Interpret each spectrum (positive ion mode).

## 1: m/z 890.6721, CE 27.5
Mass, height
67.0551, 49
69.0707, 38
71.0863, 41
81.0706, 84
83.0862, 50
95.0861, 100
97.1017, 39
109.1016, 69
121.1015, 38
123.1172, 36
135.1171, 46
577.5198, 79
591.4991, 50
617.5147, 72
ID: Small ions: 109.1016 C8H13+, 97.1017 C7H13+, 95.0861 C7H11+, 83.0862 C6H11+, 81.0706 C6H9+, 71.0863 C5H11+, 69.0707 C5H9+, 67.0551 C5H7+. The spectrum may be mixed. tR 17.8 min.

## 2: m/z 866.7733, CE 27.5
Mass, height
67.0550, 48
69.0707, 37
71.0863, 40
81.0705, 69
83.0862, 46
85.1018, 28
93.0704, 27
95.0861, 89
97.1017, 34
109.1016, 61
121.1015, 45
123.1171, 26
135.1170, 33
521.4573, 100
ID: Ion formula probably C53H102NO7+. The spectrum may be mixed. tR 17.8 min.

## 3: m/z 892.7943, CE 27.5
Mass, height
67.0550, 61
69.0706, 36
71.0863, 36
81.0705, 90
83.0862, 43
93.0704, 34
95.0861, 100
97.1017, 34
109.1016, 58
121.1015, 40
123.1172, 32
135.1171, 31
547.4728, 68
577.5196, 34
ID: Ion formula probably C55H106NO7+. The spectrum may be mixed. tR 17.8 min.
Peak assignments: 67.0550 = C5H7+; 69.0706 = C5H9+; 71.0863 = C5H11+; 81.0705 = C6H9+; 83.0862 = C6H11+; 93.0704 = C7H9+; 95.0861 = C7H11+; 97.1017 = C7H13+; 109.1016 = C8H13+; 547.4728 = C35H63O4+

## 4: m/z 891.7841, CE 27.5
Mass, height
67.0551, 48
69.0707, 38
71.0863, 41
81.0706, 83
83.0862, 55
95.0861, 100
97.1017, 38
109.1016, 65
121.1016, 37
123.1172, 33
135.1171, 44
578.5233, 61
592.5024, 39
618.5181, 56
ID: Ion formula probably C55H104NO7+. tR 17.8 min.

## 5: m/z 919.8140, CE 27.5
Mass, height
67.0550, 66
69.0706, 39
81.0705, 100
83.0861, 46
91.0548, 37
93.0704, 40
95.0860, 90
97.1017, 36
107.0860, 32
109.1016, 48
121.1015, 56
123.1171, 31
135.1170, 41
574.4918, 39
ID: Ion formula probably C57H108NO7+. The spectrum may be mixed. tR 17.8 min.

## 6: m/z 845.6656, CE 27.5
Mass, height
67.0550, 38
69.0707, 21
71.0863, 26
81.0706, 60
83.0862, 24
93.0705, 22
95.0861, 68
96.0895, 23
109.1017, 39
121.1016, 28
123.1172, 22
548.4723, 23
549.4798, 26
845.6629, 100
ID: Ion formula probably C53H90NaO6+. The spectrum may be mixed. tR 17.8 min.
Peak assignments: 67.0550 = C5H7+; 69.0707 = C5H9+; 71.0863 = C5H11+; 81.0706 = C6H9+; 83.0862 = C6H11+; 93.0705 = C7H9+; 95.0861 = C7H11+; 109.1017 = C8H13+; 845.6629 = precursor

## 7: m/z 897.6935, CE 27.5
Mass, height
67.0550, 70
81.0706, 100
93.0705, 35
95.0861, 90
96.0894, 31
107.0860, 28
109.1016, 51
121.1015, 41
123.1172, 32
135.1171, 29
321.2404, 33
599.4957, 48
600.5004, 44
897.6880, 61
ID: Small ions: 109.1016 C8H13+, 107.0860 C8H11+, 95.0861 C7H11+, 93.0705 C7H9+, 81.0706 C6H9+, 67.0550 C5H7+. The spectrum may be mixed. tR 17.8 min.

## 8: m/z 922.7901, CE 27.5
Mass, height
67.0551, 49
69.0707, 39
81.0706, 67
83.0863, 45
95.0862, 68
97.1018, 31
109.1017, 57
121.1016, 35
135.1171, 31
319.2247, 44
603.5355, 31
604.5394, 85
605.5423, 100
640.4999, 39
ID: Small ions: 109.1017 C8H13+, 97.1018 C7H13+, 95.0862 C7H11+, 83.0863 C6H11+, 81.0706 C6H9+, 69.0707 C5H9+, 67.0551 C5H7+. tR 17.9 min.

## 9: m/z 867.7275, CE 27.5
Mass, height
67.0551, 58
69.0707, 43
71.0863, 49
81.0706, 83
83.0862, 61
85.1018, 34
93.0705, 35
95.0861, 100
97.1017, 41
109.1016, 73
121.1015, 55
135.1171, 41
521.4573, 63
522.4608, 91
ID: Ion formula probably C55H96NO6+. tR 17.9 min.

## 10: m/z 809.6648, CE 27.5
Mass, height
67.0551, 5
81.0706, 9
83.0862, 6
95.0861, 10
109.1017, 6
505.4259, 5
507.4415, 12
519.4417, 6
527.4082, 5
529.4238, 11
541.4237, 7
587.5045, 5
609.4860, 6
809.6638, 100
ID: Ion formula probably C50H90NaO6+. tR 17.9 min.
Peak assignments: 67.0551 = C5H7+; 81.0706 = C6H9+; 83.0862 = C6H11+; 95.0861 = C7H11+; 109.1017 = C8H13+; 527.4082 = C32H56NaO4+; 529.4238 = C32H58NaO4+; 541.4237 = C33H58NaO4+; 809.6638 = precursor

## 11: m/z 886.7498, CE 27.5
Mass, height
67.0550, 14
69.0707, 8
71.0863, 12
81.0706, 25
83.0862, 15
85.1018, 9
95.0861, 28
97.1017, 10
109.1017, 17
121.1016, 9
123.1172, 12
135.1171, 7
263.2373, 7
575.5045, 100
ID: C55H100NO7+; most likely C55H96O7 as [M+NH4]+. No structure assigned. Likely class: Glycerolipids. tR 17.9 min.
Peak assignments: 67.0550 = C5H7+; 69.0707 = C5H9+; 71.0863 = C5H11+; 81.0706 = C6H9+; 83.0862 = C6H11+; 85.1018 = C6H13+; 95.0861 = C7H11+; 97.1017 = C7H13+; 109.1017 = C8H13+; 263.2373 = C18H31O+; 575.5045 = C37H67O4+

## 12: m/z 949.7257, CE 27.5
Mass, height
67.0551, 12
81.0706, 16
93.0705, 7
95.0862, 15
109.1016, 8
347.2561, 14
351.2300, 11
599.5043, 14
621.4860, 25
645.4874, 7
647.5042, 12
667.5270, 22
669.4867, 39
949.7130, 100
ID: Ion formula probably C61H98NaO6+. tR 17.9 min.
Peak assignments: 67.0551 = C5H7+; 81.0706 = C6H9+; 93.0705 = C7H9+; 95.0862 = C7H11+; 109.1016 = C8H13+; 347.2561 = C20H36NaO3+; 351.2300 = C22H32NaO2+; 645.4874 = C41H66NaO4+; 669.4867 = C43H66NaO4+

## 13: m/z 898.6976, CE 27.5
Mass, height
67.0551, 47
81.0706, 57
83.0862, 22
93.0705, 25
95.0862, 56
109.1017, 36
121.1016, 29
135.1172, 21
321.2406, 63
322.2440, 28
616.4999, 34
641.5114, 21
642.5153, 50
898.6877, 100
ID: Small ions: 109.1017 C8H13+, 95.0862 C7H11+, 93.0705 C7H9+, 83.0862 C6H11+, 81.0706 C6H9+, 67.0551 C5H7+. The spectrum may be mixed. tR 17.9 min.

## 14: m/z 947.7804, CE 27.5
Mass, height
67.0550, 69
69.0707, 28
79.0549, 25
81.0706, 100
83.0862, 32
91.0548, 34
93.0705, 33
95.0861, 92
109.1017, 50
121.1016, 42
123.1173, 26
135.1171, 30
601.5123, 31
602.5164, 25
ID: Small ions: 109.1017 C8H13+, 95.0861 C7H11+, 93.0705 C7H9+, 91.0548 C7H7+, 83.0862 C6H11+, 81.0706 C6H9+, 79.0549 C6H7+, 69.0707 C5H9+, 67.0550 C5H7+. Commonly read as 91.0548 (benzyl or tropylium), though other structures fit. tR 17.9 min.

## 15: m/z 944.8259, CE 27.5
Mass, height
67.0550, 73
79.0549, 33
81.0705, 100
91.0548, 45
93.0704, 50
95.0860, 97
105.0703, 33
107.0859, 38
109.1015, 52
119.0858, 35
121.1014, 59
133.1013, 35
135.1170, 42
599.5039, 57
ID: Small ions: 133.1013 C10H13+, 119.0858 C9H11+, 109.1015 C8H13+, 107.0859 C8H11+, 105.0703 C8H9+, 95.0860 C7H11+, 93.0704 C7H9+, 91.0548 C7H7+, 81.0705 C6H9+, 79.0549 C6H7+, 67.0550 C5H7+. Commonly read as 91.0548 (benzyl or tropylium), though other structures fit. The spectrum may be mixed. tR 18.0 min.

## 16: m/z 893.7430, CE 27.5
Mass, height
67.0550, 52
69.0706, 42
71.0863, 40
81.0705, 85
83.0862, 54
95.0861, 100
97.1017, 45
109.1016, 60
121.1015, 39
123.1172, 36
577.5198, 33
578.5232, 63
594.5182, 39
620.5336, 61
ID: Ion formula probably C57H98NO6+. tR 18.0 min.

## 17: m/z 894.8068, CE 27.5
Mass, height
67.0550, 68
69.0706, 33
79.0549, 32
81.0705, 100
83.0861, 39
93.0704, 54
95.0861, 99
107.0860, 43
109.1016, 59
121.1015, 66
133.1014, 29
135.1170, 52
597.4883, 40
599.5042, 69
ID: Ion formula probably C55H106NO7+. What was isolated is the M+2 isotope of that ion. The spectrum may be mixed. tR 18.0 min.

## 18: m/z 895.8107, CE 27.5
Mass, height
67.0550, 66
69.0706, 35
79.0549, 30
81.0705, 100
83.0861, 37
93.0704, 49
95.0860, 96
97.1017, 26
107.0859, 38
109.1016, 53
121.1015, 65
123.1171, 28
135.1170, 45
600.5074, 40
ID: Small ions: 109.1016 C8H13+, 107.0859 C8H11+, 97.1017 C7H13+, 95.0860 C7H11+, 93.0704 C7H9+, 83.0861 C6H11+, 81.0705 C6H9+, 79.0549 C6H7+, 69.0706 C5H9+, 67.0550 C5H7+. The spectrum may be mixed. tR 18.1 min.

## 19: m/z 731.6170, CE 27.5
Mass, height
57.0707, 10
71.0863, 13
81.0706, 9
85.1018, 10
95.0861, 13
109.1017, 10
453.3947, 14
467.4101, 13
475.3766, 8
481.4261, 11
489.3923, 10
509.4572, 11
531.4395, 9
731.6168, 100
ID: Ion formula probably C44H84NaO6+. tR 18.1 min.
Peak assignments: 57.0707 = C4H9+; 71.0863 = C5H11+; 81.0706 = C6H9+; 85.1018 = C6H13+; 95.0861 = C7H11+; 109.1017 = C8H13+; 475.3766 = C28H52NaO4+; 489.3923 = C29H54NaO4+; 531.4395 = C32H60NaO4+; 731.6168 = precursor

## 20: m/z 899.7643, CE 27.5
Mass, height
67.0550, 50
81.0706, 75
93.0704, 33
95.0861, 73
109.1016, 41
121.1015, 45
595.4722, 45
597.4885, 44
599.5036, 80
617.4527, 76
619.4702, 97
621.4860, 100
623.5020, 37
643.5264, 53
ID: Small ions: 109.1016 C8H13+, 95.0861 C7H11+, 93.0704 C7H9+, 81.0706 C6H9+, 67.0550 C5H7+. The spectrum may be mixed. tR 18.1 min.

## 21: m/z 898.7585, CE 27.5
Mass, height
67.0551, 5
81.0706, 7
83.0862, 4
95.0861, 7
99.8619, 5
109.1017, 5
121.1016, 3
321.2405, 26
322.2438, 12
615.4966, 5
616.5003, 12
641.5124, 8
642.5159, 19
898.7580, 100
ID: Ion formula probably C55H102NaO7+. tR 18.1 min.

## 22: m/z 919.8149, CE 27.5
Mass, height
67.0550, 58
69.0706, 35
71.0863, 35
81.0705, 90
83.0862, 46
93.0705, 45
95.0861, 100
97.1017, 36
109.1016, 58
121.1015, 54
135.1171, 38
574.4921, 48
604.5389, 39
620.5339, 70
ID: Ion formula probably C57H108NO7+. The spectrum may be mixed. tR 18.1 min.

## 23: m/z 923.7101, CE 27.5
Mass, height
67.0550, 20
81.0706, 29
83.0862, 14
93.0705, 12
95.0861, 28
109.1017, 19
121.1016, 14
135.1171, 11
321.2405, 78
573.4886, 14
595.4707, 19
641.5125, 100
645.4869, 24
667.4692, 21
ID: Ion formula probably C59H96NaO6+. The spectrum may be mixed. tR 18.1 min.
Peak assignments: 67.0550 = C5H7+; 81.0706 = C6H9+; 83.0862 = C6H11+; 93.0705 = C7H9+; 95.0861 = C7H11+; 109.1017 = C8H13+; 321.2405 = C18H34NaO3+; 595.4707 = C37H64NaO4+; 641.5125 = C39H70NaO5+; 645.4869 = C41H66NaO4+

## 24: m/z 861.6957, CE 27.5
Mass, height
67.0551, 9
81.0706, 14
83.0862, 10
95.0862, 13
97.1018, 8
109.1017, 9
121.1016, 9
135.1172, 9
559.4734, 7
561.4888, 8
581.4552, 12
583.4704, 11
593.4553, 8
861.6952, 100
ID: C54H94NaO6+; most likely C54H94O6 as [M+Na]+. No structure assigned. Likely class: Glycerolipids. tR 18.2 min.
Peak assignments: 67.0551 = C5H7+; 81.0706 = C6H9+; 83.0862 = C6H11+; 95.0862 = C7H11+; 97.1018 = C7H13+; 109.1017 = C8H13+; 581.4552 = C36H62NaO4+; 583.4704 = C36H64NaO4+; 593.4553 = C37H62NaO4+; 861.6952 = precursor

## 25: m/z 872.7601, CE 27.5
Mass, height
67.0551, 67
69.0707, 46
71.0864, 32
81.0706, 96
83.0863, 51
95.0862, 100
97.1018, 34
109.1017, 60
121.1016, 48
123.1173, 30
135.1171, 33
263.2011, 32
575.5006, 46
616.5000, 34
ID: Small ions: 109.1017 C8H13+, 97.1018 C7H13+, 95.0862 C7H11+, 83.0863 C6H11+, 81.0706 C6H9+, 71.0864 C5H11+, 69.0707 C5H9+, 67.0551 C5H7+. tR 18.2 min.

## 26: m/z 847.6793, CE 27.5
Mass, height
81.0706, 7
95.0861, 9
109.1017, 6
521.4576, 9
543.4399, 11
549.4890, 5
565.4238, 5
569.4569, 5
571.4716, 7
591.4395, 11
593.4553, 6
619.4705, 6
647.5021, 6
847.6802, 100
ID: Ion formula probably C53H92NaO6+. tR 18.2 min.
Peak assignments: 81.0706 = C6H9+; 95.0861 = C7H11+; 109.1017 = C8H13+; 543.4399 = C33H60NaO4+; 565.4238 = C35H58NaO4+; 569.4569 = C35H62NaO4+; 571.4716 = C35H64NaO4+; 591.4395 = C37H60NaO4+; 593.4553 = C37H62NaO4+; 619.4705 = C39H64NaO4+; 647.5021 = C41H68NaO4+; 847.6802 = precursor

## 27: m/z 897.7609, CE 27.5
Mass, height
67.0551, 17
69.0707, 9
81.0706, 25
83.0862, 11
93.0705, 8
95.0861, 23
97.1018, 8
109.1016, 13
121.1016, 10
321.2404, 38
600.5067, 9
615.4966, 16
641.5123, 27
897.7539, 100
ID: Small ions: 109.1016 C8H13+, 97.1018 C7H13+, 95.0861 C7H11+, 93.0705 C7H9+, 83.0862 C6H11+, 81.0706 C6H9+, 69.0707 C5H9+, 67.0551 C5H7+. tR 18.2 min.

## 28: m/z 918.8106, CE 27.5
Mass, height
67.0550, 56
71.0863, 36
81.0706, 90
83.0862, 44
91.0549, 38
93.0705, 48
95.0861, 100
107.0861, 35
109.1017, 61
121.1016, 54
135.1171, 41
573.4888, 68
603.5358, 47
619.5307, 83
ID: Ion formula probably C57H108NO7+. The spectrum may be mixed. tR 18.2 min.
Peak assignments: 67.0550 = C5H7+; 71.0863 = C5H11+; 81.0706 = C6H9+; 83.0862 = C6H11+; 91.0549 = C7H7+; 93.0705 = C7H9+; 95.0861 = C7H11+; 107.0861 = C8H11+; 109.1017 = C8H13+; 573.4888 = C37H65O4+; 603.5358 = C39H71O4+; 619.5307 = C39H71O5+

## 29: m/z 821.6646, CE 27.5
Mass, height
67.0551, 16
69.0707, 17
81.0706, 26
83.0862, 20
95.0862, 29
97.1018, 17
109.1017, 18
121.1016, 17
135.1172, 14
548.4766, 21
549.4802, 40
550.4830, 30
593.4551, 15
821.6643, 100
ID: Ion formula probably C51H90NaO6+. Likely class: Glycerolipids. This scan alone may not settle the call. tR 18.2 min.
Peak assignments: 67.0551 = C5H7+; 69.0707 = C5H9+; 81.0706 = C6H9+; 83.0862 = C6H11+; 95.0862 = C7H11+; 97.1018 = C7H13+; 109.1017 = C8H13+; 593.4551 = C37H62NaO4+; 821.6643 = precursor

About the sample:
Organism: Homo sapiens
MS platform: Thermo Q Exactive Orbitrap
Extract: hexane phase (neutral lipids)
Clinical group: healthy
Material: adipose tissue
Sample: sample source: Abdominal WAT; extraction phase: HEX; chromatography: Reversed phase; Thermo Accucore C18 (150 x 2.1mm,2.6um)
Project: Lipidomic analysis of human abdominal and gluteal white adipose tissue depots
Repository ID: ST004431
